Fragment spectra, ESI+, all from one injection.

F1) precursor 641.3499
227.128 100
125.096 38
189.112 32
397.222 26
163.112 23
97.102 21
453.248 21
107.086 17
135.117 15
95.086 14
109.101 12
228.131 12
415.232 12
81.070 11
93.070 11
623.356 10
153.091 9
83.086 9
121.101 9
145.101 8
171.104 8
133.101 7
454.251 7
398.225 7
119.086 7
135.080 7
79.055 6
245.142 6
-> Small ions: 145.101 C11H13+, 135.117 C10H15+, 119.086 C9H11+, 109.101 C8H13+, 107.086 C8H11+, 97.102 C7H13+, 95.086 C7H11+, 93.070 C7H9+, 83.086 C6H11+, 81.070 C6H9+, 79.055 C6H7+. Formula candidates: C33H53O12+ (score 0.15, explains 92%); C31H54NaO12+ (score 0.09, explains 92%). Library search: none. Retention time: 5.1 min.

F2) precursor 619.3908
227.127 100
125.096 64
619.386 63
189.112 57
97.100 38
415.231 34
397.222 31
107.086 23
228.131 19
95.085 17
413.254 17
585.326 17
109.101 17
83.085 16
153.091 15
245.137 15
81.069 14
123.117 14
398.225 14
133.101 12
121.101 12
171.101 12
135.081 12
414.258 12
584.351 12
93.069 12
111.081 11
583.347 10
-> Tentative composition C31H56NO11+. What was isolated is the M+1 isotope of that ion. Estimated probability 0.60. Retention time: 5.1 min.

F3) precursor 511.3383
511.340 100 C30H48NaO5+ precursor
467.261 21
109.101 12 C8H13+
95.086 12 C7H11+
125.096 12
107.086 9 C8H11+
93.070 9 C7H9+
127.112 8 C8H15O+
81.070 8 C6H9+
99.044 7 C5H7O2+
123.081 6
121.101 6
97.102 6 C7H13+
133.101 6
109.065 5 C7H9O+
151.112 5 C10H15O+
119.086 5 C9H11+
111.081 5 C7H11O+
97.065 5 C6H9O+
83.086 4 C6H11+
227.131 4
147.117 4 C11H15+
135.117 4 C10H15+
85.065 4 C5H9O+
149.096 4
105.070 4 C8H9+
155.107 4 C9H15O2+
209.153 3 C13H21O2+
-> Tentative composition C30H48NaO5+. Estimated probability 0.62. Retention time: 5.1 min.

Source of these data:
Source given for the study: drinking fountain
Instrument: Q Exactive
Preparation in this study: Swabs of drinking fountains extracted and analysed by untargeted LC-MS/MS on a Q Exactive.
Material: drinking fountain swab
Setting: public drinking fountain
Study: Wide MS Course Human Habitat Group 5
Keywords: Metabolomics, Meta-metabolimcs
